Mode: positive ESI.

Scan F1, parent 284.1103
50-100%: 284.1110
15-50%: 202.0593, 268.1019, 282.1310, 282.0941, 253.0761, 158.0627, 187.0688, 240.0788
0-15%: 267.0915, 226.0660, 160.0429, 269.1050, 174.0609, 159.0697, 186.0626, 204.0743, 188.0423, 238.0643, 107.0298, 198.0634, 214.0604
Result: No annotation. RT = 182 s

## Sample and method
Mass spectrometer: impact HD
Preparation in this study: Extraction with 50% methanol-water; UPLC with Kinetex 1.7 um C18 column (50x2.1 mm); Bruker Maxis Impact Q-TOF, ESI positive mode, MS/MS.
This injection: extract: 50% methanol in water; material: ground coffee culture extract; run type: medium control; time: day 7
Study: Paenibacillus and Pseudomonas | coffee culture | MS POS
Tags: Coffee, Microbial culture
MassIVE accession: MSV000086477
